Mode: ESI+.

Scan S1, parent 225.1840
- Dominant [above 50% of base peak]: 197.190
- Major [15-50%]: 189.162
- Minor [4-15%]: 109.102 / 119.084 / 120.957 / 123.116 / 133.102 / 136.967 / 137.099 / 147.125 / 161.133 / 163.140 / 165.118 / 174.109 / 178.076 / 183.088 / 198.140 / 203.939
Tentative composition C14H25O2+. (p = 0.59). Eluted at 304 s.
Assigned peaks: 109.102 = C8H13+; 119.084 = C9H11+; 123.116 = C9H15+; 161.133 = C12H17+ loss of C2H8O2; 189.162 = C14H21+ loss of 2 H2O; 197.190 = C13H25O+ loss of CO

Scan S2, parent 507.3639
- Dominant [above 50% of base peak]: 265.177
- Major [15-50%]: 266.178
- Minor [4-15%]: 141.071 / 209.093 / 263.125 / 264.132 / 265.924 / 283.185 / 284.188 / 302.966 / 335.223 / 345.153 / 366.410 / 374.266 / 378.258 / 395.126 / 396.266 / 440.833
Tentative composition C28H52NaO6+. Another ion of the same compound would help confirm this. (p = 0.62). Eluted at 304 s.
Assigned peaks: 141.071 = C11H9+; 283.185 = C14H28NaO4+

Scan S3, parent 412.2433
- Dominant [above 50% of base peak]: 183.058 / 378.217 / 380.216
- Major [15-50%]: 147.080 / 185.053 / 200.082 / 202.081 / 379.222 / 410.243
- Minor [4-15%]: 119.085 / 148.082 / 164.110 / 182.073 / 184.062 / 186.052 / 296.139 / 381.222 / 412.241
Tentative composition C23H37ClNO3+. The selected precursor is its M+2 isotope peak. (p = 0.50). Eluted at 377 s.

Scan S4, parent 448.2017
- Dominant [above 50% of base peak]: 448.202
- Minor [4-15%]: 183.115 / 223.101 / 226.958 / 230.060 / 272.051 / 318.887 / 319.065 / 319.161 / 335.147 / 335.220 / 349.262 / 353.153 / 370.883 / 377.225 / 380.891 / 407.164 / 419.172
Tentative composition C23H36ClKNO3+. Another ion of the same compound would help confirm this. Eluted at 378 s.

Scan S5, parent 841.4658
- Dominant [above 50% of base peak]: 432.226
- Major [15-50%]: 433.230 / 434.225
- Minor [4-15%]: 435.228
C46H72Cl2N2NaO6+; most likely C23H36ClNO3 as [2M+Na]+. No structure assigned. Another ion of the same compound would help confirm this. (p = 0.74). Eluted at 379 s.

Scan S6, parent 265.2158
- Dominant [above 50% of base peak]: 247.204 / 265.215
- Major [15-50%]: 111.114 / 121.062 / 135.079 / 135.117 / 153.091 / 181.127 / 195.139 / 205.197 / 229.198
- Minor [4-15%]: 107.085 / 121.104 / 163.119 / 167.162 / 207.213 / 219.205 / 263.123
Tentative composition C17H29O2+. Eluted at 454 s.

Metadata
Species: Cyanobacteria
MS platform: maXis
Preparation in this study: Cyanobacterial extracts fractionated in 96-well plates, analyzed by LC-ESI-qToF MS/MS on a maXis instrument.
Method: LC-ESI-qToF MS/MS, maXis
Data set: Cyanobacteria
